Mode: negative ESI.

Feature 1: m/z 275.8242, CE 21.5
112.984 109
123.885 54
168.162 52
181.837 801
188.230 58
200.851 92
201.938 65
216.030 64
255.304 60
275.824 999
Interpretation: Likely inorganic or metal-containing ion. A better scan would help confirm this. Eluted at 1992 s.

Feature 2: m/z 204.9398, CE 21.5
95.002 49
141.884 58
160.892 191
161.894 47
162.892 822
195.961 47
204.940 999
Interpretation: Likely inorganic or metal-containing ion. A better scan would help confirm this. Eluted at 1988 s.

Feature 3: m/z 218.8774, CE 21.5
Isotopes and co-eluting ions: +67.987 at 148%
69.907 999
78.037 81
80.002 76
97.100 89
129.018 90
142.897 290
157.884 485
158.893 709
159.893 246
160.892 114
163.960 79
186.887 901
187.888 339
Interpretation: Likely inorganic or metal-containing ion. Eluted at 1992 s.

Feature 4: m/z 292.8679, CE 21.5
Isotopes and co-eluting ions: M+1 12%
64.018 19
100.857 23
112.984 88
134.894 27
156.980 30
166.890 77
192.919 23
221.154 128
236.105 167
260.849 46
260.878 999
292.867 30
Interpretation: Likely inorganic or metal-containing ion. Eluted at 1990 s.

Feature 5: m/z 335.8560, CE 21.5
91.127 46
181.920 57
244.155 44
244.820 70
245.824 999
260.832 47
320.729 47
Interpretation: Likely inorganic or metal-containing ion. Eluted at 1992 s.

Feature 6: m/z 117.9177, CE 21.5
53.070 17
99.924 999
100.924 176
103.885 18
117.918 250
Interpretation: Likely inorganic or metal-containing ion. A better scan would help confirm this. The spectrum may be mixed. Eluted at 1991 s.

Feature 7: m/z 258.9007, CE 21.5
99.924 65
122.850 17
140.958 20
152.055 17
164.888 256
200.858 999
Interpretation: Likely inorganic or metal-containing ion. A better scan would help confirm this. Eluted at 1989 s.

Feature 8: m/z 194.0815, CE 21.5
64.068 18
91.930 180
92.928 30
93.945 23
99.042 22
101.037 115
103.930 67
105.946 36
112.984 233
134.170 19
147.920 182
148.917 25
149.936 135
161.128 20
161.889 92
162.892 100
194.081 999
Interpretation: Likely inorganic or metal-containing ion. The spectrum may be mixed. Eluted at 1988 s.

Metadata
Organism: Solanum lycopersicum
Acquired on: Thermo Q Exactive Plus Orbitrap
Study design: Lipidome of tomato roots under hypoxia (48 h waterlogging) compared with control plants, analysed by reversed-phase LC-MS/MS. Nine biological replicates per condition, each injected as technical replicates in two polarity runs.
This injection: material: roots; strain: Moneymaker; extract: isopropanol/chloroform/methanol lipid extraction; method: C30 reversed phase, negative mode; treatment: hypoxia (48 h waterlogging)
Project: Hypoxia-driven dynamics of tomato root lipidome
